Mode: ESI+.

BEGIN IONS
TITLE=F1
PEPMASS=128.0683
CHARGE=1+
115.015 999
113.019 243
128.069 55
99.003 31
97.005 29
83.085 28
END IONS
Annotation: Ion formula C4H11NNaO2+; adduct and structure open. Another ion of the same compound would help confirm this. Much of the strong signal is not assigned to this ion. tR 12.6 min.

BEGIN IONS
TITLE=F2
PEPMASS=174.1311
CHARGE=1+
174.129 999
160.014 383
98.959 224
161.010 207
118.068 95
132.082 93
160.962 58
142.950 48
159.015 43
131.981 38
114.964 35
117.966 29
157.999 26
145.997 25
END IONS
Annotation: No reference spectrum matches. Formula: undetermined. Precursor loses C4H8 to 118.068. tR 12.6 min.

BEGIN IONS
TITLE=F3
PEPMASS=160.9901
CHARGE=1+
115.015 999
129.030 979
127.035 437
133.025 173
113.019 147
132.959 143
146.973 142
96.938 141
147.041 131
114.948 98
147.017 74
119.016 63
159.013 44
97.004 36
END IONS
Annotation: Probably not a sample metabolite as such: magnesium adduct ion, MgC7H5OS+. Confidence 0.63. tR 12.6 min.

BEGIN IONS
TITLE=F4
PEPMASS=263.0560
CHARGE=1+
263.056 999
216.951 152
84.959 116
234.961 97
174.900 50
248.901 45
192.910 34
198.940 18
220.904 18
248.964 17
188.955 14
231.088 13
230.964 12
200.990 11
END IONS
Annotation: Reads as inorganic or metal-containing ion. Confidence 0.80. tR 12.6 min.

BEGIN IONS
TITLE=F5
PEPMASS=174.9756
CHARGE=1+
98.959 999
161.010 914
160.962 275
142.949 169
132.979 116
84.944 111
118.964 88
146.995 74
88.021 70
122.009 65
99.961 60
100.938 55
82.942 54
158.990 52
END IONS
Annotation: Reads as inorganic or metal-containing ion. Confidence 0.80. tR 12.6 min.

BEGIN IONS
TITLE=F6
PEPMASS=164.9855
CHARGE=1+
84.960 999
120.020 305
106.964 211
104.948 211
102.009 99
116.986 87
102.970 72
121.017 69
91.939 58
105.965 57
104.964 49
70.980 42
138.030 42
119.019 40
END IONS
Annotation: Reads as inorganic or metal-containing ion. Confidence 0.80. tR 12.6 min.

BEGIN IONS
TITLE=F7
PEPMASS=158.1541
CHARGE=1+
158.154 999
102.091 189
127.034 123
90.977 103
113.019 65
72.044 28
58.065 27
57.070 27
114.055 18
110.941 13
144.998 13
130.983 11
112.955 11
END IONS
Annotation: Tentative composition C9H20NO+. tR 12.6 min.

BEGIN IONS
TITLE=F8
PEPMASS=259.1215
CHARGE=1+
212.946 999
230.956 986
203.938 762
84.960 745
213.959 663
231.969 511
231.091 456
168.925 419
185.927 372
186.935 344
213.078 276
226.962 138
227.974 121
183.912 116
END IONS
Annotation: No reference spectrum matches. Formula: undetermined. Precursor loses C2H4 to 231.091, C2H6O to 213.078. tR 12.6 min.

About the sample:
Organism: Mus musculus
Instrument: Q Exactive HF
Material: pancreatic islets
Title: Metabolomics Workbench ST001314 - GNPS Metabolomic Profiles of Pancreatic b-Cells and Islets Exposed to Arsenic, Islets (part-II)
